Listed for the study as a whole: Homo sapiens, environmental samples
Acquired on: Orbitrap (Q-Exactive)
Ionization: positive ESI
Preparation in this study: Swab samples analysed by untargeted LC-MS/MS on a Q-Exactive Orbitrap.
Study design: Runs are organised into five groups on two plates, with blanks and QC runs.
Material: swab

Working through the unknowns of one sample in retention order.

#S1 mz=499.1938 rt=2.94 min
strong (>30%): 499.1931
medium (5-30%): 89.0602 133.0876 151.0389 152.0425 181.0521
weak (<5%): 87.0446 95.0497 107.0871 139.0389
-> Fragments with one fitting formula: 139.0389 C7H7O3+, 95.0497 C6H7O+, 89.0602 C4H9O2+, 87.0446 C4H7O2+. Commonly read as 89.0602 (polyethylene glycol unit), though other structures fit.

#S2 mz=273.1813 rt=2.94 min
strong (>30%): 107.0494 [C7H7O+] 168.1381 [C10H18NO+] 237.1595 [C13H21N2O2+ loss of 2 H2O] 255.1699 [C13H23N2O3+ loss of H2O]
medium (5-30%): 169.1415 186.1487 [C10H20NO2+ loss of C3H5NO2] 194.1537 [C12H20NO+ loss of CH5NO3] 233.0782 238.1628 256.1735
-> Best ion formula, uncertain: C13H25N2O4+.

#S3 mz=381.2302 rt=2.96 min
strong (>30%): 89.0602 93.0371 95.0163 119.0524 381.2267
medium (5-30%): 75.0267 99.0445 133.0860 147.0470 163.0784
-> Formula candidates: C18H37O6S+, score 0.82. The first would be C18H36O6S as [M+H]+. Assuming C18H37O6S+: peaks explained: 163.0784 C7H15O2S+, 147.0470 C6H11O2S+, 133.0860 C6H13O3+, 119.0524 C5H11OS+, 99.0445 C5H7O2+, 95.0163 C2H7O2S+, 93.0371 C3H9OS+, 89.0602 C4H9O2+, 75.0267 C3H7S+.

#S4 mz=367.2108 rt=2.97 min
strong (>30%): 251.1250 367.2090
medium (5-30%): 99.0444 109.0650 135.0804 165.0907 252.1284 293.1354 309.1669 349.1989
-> Reads as magnesium adduct ion (MgC16H36O5Cl+).

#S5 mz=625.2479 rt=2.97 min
strong (>30%): 181.0494 [C9H9O4+]
medium (5-30%): 182.0528 199.0600 [C9H11O5+] 265.1431 [C15H21O4+]
weak (<5%): 140.0467 155.0702 193.0859 247.1326 325.0913 343.1022 [C15H19O9+]
-> [M+H]+ of C30H40O14; a weak lead is COc1cc(C(=O)OCC2OC(OC3CC4(C)COC(C)(C3)C4(O)C=CC(C)=CC(=O)O)C(O)C(O)C2O)cc(OC)c1O or something close to it. Likely class: Tannins.
Chance of each structure for C30H40O14 [M+H]+: 64% COc1cc(C(=O)OCC2OC(OC3CC4(C)COC(C)(C3)C4(O)C=CC(C)=CC(=O)O)C(O)C(O)C2O)cc(OC)c1O | 36% none of these

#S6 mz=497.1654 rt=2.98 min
strong (>30%): 151.0389 [C8H7O3+]
medium (5-30%): 152.0423 153.0545 [C8H9O3+] 169.0494 [C8H9O4+] 185.0807 [C9H13O4+] 295.0808 [C14H15O7+]
weak (<5%): 81.0340 125.0598 [C7H9O2+] 275.0911 313.0912
-> [M+H]+ of C23H28O12; a weak lead is COc1cc(C(=O)OCC2OC(Oc3cc(OC)c(OC)c(OC)c3)C(O)C(O)C2O)ccc1O or something close to it. Likely class: Tannins.
Chance of each structure for C23H28O12 [M+H]+: 53% COc1cc(C(=O)OCC2OC(Oc3cc(OC)c(OC)c(OC)c3)C(O)C(O)C2O)ccc1O | 47% none of these

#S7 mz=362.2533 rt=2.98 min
strong (>30%): 76.0399 [C2H6NO2+] 81.0704 [C6H9+] 93.0703 [C7H9+] 95.0860 [C7H11+] 107.0858 [C8H11+] 109.1015 [C8H13+] 125.0977 167.0702 [C9H11O3+] 251.2003 [C16H27O2+] 326.2382
-> Ion C18H36NO6+, likely [M+H]+ of C18H35NO6; structure open. Likely class: Carboxylic acids and derivatives. This scan alone may not settle the call.
Chance of each structure for C18H35NO6 [M+H]+: 16% O=C(O)CNC(=O)CCCCCCCC(O)C(O)CCCCCCO (in silico) | 84% none of these

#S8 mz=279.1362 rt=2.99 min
strong (>30%): 211.0752 [C14H11O2+ loss of C5H8] 225.0909 [C15H13O2+ loss of C4H6] 237.0908 [C16H13O2+ loss of C3H6] 279.1369 [C19H19O2+ precursor]
medium (5-30%): 107.0494 [C7H7O+] 109.0650 [C7H9O+] 199.0754 [C13H11O2+ loss of C6H8] 223.0753 [C15H11O2+ loss of C4H8] 251.1062 [C17H15O2+ loss of C2H4] 261.1307
-> Ion C19H19O2+, likely [M+H]+ of C19H18O2; structure open.
Chance of each structure for C19H18O2 [M+H]+: 20% Oc1ccc2cc1-c1cc(ccc1O)CCC=CC=CC2 | 8% Oc1ccc2cc1Oc1ccc(cc1)CCC=CC=CC2 | 72% none of these

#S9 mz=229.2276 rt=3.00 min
strong (>30%): 184.1695 [C11H22NO+ loss of C2H7N] 229.2272 [C13H29N2O+ precursor]
medium (5-30%): 185.1729
weak (<5%): 105.0338 127.1118 [C8H15O+ (*C(=O)CCCCCCC)]
-> Likely N-[3-(dimethylamino)propyl]octanamide, CCCCCCCC(=O)NCCCN(C)C (C13H28N2O, [M+H]+). Likely class: Fatty Acyls.
Chance of each structure for C13H28N2O [M+H]+: 78% N-[3-(dimethylamino)propyl]octanamide, CCCCCCCC(=O)NCCCN(C)C | 22% none of these

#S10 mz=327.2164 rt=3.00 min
strong (>30%): 93.0703 [C7H9+] 98.9845 99.0444 [C5H7O2+] 107.0858 [C8H11+] 109.0650 [C7H9O+] 125.0961 [C8H13O+]
medium (5-30%): 81.0704 [C6H9+] 83.0497 [C5H7O+] 95.0496 [C6H7O+] 95.0859 [C7H11+]
-> Ion C18H31O5+, likely [M+H]+ of C18H30O5; structure open. This scan alone may not settle the call.

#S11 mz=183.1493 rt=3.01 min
strong (>30%): 156.1382 [C9H18NO+ loss of HCN]
medium (5-30%): 81.0704 [C6H9+] 95.0496 [C6H7O+ loss of C4H12N2] 95.0859 [C7H11+ loss of C3H8N2O] 100.0760 [C5H10NO+ loss of C5H9N] 113.9639 123.0441 123.0806 125.0598 137.1324
-> Ion C10H19N2O+, likely [M+H]+ of C10H18N2O; structure open. This scan alone may not settle the call.

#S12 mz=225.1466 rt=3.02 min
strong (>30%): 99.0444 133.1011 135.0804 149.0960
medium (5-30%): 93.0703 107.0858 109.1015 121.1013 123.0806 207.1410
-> Fragments with one fitting formula: 149.0960 C10H13O+, 135.0804 C9H11O+, 133.1011 C10H13+, 121.1013 C9H13+.

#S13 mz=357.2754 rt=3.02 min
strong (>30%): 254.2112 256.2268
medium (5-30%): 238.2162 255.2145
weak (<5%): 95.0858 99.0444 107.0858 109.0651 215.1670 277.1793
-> Formula candidates: C19H37N2O4+, score 0.29.

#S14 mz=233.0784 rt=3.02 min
strong (>30%): 233.0783 [C11H14NaO4+ precursor]
medium (5-30%): 95.0869 105.0701 [C8H9+] 109.0275 [C6H5O2+] 119.0857 [C9H11+] 145.1012 147.0809 [C10H11O+ loss of CH3NaO3] 157.1011 175.1116 217.1223
-> Best ion formula, uncertain: C11H14NaO4+. This scan alone may not settle the call.

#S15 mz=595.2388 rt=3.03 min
strong (>30%): 151.0389 [C8H7O3+]
medium (5-30%): 139.0388 [C7H7O3+] 152.0424 169.0494 [C8H9O4+] 265.1430 [C15H21O4+] 295.0807 [C14H15O7+] 313.0910 [C14H17O8+]
weak (<5%): 111.0456 125.0598 193.0859 [C11H13O3+]
-> Best ion formula, uncertain: C29H39O13+.

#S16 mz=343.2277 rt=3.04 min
strong (>30%): 93.0703 [C7H9+] 95.0859 [C7H11+] 105.0702 [C8H9+] 107.0858 [C8H11+] 109.1014 [C8H13+] 119.0857 [C9H11+] 181.0493
medium (5-30%): 81.0704 [C6H9+] 99.0444 [C5H7O2+] 149.0959 [C10H13O+]
-> The ion is C22H31O3+.

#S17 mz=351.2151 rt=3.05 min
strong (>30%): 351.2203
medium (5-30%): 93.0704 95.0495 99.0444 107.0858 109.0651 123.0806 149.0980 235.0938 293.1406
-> Fragments with one fitting formula: 109.0651 C7H9O+, 107.0858 C8H11+, 99.0444 C5H7O2+, 95.0495 C6H7O+, 93.0704 C7H9+.

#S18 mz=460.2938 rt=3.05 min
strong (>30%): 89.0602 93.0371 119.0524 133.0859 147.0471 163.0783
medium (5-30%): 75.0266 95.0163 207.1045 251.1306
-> Fragments with one fitting formula: 133.0859 C6H13O3+, 89.0602 C4H9O2+. Commonly read as 133.0859 (polyethylene glycol unit), 89.0602 (polyethylene glycol unit), though other structures fit.

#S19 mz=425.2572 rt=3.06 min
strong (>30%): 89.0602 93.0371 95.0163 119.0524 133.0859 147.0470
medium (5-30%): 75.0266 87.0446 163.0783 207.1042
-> Fragments with one fitting formula: 133.0859 C6H13O3+, 89.0602 C4H9O2+, 87.0446 C4H7O2+. Commonly read as 133.0859 (polyethylene glycol unit), 89.0602 (polyethylene glycol unit), though other structures fit. Formula candidates: C20H41O7S+, score 0.13.

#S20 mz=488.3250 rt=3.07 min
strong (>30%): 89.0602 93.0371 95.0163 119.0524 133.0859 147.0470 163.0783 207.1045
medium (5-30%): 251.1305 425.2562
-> Fragments with one fitting formula: 133.0859 C6H13O3+, 89.0602 C4H9O2+. Commonly read as 133.0859 (polyethylene glycol unit), 89.0602 (polyethylene glycol unit), though other structures fit.

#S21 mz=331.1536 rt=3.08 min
strong (>30%): 98.9845 137.0597 [C8H9O2+] 149.0598 [C9H9O2+] 151.0752 [C9H11O2+] 167.0703 [C9H11O3+] 189.0910 [C12H13O2+] 287.1273 [C17H19O4+ loss of C2H4O] 315.1571
medium (5-30%): 227.1062 [C15H15O2+] 255.1013 [C16H15O3+ loss of C3H8O2]
-> Ion C19H23O5+, likely [M+H]+ of C19H22O5; structure open.

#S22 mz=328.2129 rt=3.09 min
strong (>30%): 98.9846 99.0445 [C5H7O2+] 107.0858 [C8H11+] 125.0962 [C8H13O+]
medium (5-30%): 81.0705 [C6H9+] 93.0704 [C7H9+] 95.0496 [C6H7O+] 95.0859 [C7H11+] 109.0650 [C7H9O+] 123.0805
-> Best ion formula, uncertain: C17H30NO5+. Possibly formed in the source.

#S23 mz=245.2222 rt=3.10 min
strong (>30%): 184.1695 [C11H22NO+ loss of C2H7NO]
medium (5-30%): 185.1728 245.2220 [C13H29N2O2+ precursor]
weak (<5%): 124.0870 127.1118
-> Tentatively N,N-dimethyl-3-(octanoylamino)propan-1-amine oxide, CCCCCCCC(=O)NCCC[N+](C)(C)[O-] (C13H28N2O2, [M+H]+).
Chance of each structure for C13H28N2O2 [M+H]+: 51% N,N-dimethyl-3-(octanoylamino)propan-1-amine oxide, CCCCCCCC(=O)NCCC[N+](C)(C)[O-] | 49% none of these

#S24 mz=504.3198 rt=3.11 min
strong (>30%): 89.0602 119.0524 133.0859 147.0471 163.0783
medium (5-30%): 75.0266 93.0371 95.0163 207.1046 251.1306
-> Fragments with one fitting formula: 133.0859 C6H13O3+, 89.0602 C4H9O2+. Commonly read as 133.0859 (polyethylene glycol unit), 89.0602 (polyethylene glycol unit), though other structures fit.

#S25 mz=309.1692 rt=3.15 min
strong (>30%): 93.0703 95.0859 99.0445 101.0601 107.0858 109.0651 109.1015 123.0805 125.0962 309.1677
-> Formula candidates: C17H25O5+, score 0.84. Assuming C17H25O5+: main product ions: 125.0962 C8H13O+, 109.1015 C8H13+, 109.0651 C7H9O+, 107.0858 C8H11+, 101.0601 C5H9O2+, 99.0445 C5H7O2+, 95.0859 C7H11+, 93.0703 C7H9+.

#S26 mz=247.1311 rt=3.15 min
strong (>30%): 247.1304 [C13H20NaO3+ precursor]
medium (5-30%): 81.0712 95.0506 107.0859 [C8H11+] 109.0651 [C7H9O+] 124.0870 161.0960 [C11H13O+ loss of C2H7NaO2] 176.0831 187.1116 [C13H15O+ loss of H5NaO2] 229.1221
-> Ion C13H20NaO3+, likely [M+Na]+ of C13H20O3; structure open. This ion alone may not settle the call.

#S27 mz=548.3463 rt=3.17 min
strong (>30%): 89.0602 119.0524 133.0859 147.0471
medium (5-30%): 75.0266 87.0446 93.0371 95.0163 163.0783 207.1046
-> Fragments with one fitting formula: 133.0859 C6H13O3+, 89.0602 C4H9O2+, 87.0446 C4H7O2+. Commonly read as 133.0859 (polyethylene glycol unit), 89.0602 (polyethylene glycol unit), though other structures fit.

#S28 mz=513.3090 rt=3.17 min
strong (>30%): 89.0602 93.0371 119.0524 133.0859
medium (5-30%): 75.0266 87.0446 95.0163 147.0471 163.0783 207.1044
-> Formula candidates: C24H49O9S+, score 0.75. The first would be C24H48O9S as [M+H]+. Assuming C24H49O9S+: fragments: 207.1044 C9H19O3S+, 163.0783 C7H15O2S+, 147.0471 C6H11O2S+, 133.0859 C6H13O3+, 119.0524 C5H11OS+, 95.0163 C2H7O2S+, 93.0371 C3H9OS+, 89.0602 C4H9O2+, 87.0446 C4H7O2+, 75.0266 C3H7S+.

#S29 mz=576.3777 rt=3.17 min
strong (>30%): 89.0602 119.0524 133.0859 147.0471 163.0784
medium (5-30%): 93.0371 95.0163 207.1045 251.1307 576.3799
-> Fragments with one fitting formula: 133.0859 C6H13O3+, 89.0602 C4H9O2+. Commonly read as 133.0859 (polyethylene glycol unit), 89.0602 (polyethylene glycol unit), though other structures fit.

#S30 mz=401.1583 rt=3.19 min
strong (>30%): 99.0445 [C5H7O2+] 107.0859 [C8H11+] 123.0442 [C7H7O2+] 151.0389 [C8H7O3+] 167.0702 [C9H11O3+] 217.0857 [C13H13O3+] 221.1168 [C13H17O3+] 249.1117 [C14H17O4+] 330.1093 [C18H18O6+•] 383.1481 [C22H23O6+ loss of H2O]
-> Best ion formula, uncertain: C22H25O7+. This scan alone may not settle the call.

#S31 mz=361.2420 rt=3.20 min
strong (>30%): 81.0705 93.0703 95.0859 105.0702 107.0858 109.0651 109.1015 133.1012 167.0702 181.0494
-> Fragments with one fitting formula: 133.1012 C10H13+, 109.1015 C8H13+, 109.0651 C7H9O+, 107.0858 C8H11+, 105.0702 C8H9+, 95.0859 C7H11+, 93.0703 C7H9+, 81.0705 C6H9+.

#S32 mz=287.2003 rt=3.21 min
strong (>30%): 81.0704 [C6H9+] 95.0496 [C6H7O+] 95.0859 [C7H11+] 107.0858 [C8H11+] 109.1028 119.0872 135.0822 145.1011 [C11H13+] 184.1695 287.2010 [C19H27O2+ precursor]
-> The ion is C19H27O2+.
Chance of each structure for C19H26O2 [M+H]+: 15% 6-Dehydrotestosterone, CC12CCC(=O)C=C1C=CC1C2CCC2(C)C(O)CCC12 | 5% CCC12CCC3C4CCC(=O)C=C4CCC3C1CCC2=O | 4% CC12CCC(=O)C=C1C=CC1C3CCCC3(CO)CCC12 | 76% none of these

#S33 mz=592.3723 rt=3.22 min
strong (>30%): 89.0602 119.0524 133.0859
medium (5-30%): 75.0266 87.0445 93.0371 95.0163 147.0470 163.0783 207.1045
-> Fragments with one fitting formula: 133.0859 C6H13O3+, 89.0602 C4H9O2+, 87.0445 C4H7O2+. Commonly read as 133.0859 (polyethylene glycol unit), 89.0602 (polyethylene glycol unit), though other structures fit.

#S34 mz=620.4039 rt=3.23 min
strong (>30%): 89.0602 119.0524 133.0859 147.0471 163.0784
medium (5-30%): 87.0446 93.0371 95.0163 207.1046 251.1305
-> Fragments with one fitting formula: 133.0859 C6H13O3+, 89.0602 C4H9O2+, 87.0446 C4H7O2+. Commonly read as 133.0859 (polyethylene glycol unit), 89.0602 (polyethylene glycol unit), though other structures fit.
